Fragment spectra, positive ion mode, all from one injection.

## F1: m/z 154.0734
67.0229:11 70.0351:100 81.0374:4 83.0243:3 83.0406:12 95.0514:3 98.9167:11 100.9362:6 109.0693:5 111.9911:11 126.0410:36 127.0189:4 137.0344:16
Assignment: Tentative composition C5H8N5O+. A better scan would help confirm this. RT 78 s.

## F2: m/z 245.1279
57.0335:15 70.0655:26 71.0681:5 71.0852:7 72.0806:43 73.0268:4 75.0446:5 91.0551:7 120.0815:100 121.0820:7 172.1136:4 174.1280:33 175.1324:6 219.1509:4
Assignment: Ion C14H17N2O2+, likely [M+H]+ of C14H16N2O2; structure open. RT 81 s.
Assigned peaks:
m/z 174.1280 C12H16N+ loss of C2HNO2
m/z 120.0815 C8H10N+ loss of C6H7NO2
m/z 91.0551 C7H7+ loss of C7H10N2O2
m/z 75.0446 C3H7O2+ loss of C11H10N2
m/z 73.0268 C3H5O2+ loss of C11H12N2
m/z 72.0806 C4H10N+ loss of C10H7NO2
m/z 71.0852 C5H11+ loss of C9H6N2O2
m/z 70.0655 C4H8N+ loss of C10H9NO2
m/z 57.0335 C3H5O+ loss of C11H12N2O
Candidates, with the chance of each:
3-benzylidene-6-propan-2-ylpiperazine-2,5-dione, CC(C)C1NC(=O)C(=Cc2ccccc2)NC1=O as [M+H]+: 10%
CC(C)C1NC(=O)C(O)(Cc2ccccc2)NC1=O as [M+H-H2O]+ (in silico): 4%
other: 86%

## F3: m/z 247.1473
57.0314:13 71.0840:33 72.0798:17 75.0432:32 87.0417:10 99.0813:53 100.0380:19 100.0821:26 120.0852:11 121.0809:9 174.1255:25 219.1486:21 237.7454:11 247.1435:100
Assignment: Low-mass fragments fit 99.0813 C6H11O+, 75.0432 C3H7O2+, 72.0798 C4H10N+, 71.0840 C5H11+. Tentative formulas, best first: C11H23N2O2S+, score 0.13. RT 82 s.

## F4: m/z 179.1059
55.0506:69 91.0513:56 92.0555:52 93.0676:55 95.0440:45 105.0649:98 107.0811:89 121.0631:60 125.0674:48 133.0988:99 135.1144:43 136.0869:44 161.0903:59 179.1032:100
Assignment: No annotation. RT 84 s.

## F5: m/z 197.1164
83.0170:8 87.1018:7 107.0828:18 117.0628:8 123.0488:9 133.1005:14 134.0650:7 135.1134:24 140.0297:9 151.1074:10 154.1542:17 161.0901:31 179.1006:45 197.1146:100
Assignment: Composition C11H17O3+; not identified further. Another ion of the same compound would help confirm this. Some main peaks are unassigned, so the spectrum may be mixed. RT 84 s.

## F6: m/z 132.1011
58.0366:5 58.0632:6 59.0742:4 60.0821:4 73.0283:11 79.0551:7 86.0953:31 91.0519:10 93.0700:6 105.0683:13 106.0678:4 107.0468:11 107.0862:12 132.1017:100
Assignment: Composition C6H14NO2+; not identified further. A better scan would help confirm this. RT 98 s.

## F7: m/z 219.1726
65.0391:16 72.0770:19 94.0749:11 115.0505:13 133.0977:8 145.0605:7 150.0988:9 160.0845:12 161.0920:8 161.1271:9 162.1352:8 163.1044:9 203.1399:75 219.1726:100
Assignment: Composition C15H23O+; not identified further. A better scan would help confirm this. Some main peaks are unassigned, so the spectrum may be mixed. RT 106 s.

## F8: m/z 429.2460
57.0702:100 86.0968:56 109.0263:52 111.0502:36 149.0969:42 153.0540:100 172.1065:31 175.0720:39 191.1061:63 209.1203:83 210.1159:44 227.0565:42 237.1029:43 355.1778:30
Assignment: Low-mass fragments fit 86.0968 C5H12N+, 57.0702 C4H9+. Possible markers: 86.0968 (leucine or isoleucine immonium). RT 111 s.

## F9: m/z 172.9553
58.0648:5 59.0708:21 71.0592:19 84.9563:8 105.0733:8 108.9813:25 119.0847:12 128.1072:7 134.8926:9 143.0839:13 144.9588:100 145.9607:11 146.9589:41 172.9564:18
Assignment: Tentative composition C7H3Cl2O+. A better scan would help confirm this. Some main peaks are unassigned, so the spectrum may be mixed. RT 113 s.

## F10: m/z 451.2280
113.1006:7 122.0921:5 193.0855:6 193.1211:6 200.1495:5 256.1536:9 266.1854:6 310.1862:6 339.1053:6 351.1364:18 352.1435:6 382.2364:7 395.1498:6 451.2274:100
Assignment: Tentative composition C22H36NaO8+. Another ion of the same compound would help confirm this. RT 113 s.

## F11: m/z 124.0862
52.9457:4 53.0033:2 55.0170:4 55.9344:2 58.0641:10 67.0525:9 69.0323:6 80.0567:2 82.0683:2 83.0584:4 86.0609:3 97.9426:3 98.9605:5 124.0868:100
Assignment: Tentative composition C6H10N3+. RT 115 s.
Assigned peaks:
m/z 124.0868 precursor
m/z 67.0525 C5H7+ loss of CH3N3
m/z 58.0641 C3H8N+ loss of C3H2N2

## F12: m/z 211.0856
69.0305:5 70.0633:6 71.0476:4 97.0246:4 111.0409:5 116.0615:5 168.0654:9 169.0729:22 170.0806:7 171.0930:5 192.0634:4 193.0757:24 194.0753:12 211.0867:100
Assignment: Ion C13H11N2O+, likely [M+H]+ of C13H10N2O; structure open. RT 117 s.

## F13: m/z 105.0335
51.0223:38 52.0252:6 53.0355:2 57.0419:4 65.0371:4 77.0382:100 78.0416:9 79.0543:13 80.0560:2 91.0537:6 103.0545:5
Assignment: Tentative composition C7H5O+. A better scan would help confirm this. RT 117 s.
Assigned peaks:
m/z 77.0382 C6H5+ loss of CO
m/z 51.0223 C4H3+ loss of C3H2O

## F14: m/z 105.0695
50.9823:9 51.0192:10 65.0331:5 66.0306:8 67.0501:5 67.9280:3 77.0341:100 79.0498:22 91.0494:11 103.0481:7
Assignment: Composition C8H9+; not identified further. A better scan would help confirm this. Some main peaks are unassigned, so the spectrum may be mixed. RT 121 s.

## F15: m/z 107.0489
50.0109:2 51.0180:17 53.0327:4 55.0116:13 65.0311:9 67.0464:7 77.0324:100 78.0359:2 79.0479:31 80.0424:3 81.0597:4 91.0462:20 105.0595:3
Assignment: Composition C7H7O+; not identified further. Some main peaks are unassigned, so the spectrum may be mixed. RT 122 s.

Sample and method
Organism: Antarctic bacteria
MS platform: Agilent QTOF
Preparation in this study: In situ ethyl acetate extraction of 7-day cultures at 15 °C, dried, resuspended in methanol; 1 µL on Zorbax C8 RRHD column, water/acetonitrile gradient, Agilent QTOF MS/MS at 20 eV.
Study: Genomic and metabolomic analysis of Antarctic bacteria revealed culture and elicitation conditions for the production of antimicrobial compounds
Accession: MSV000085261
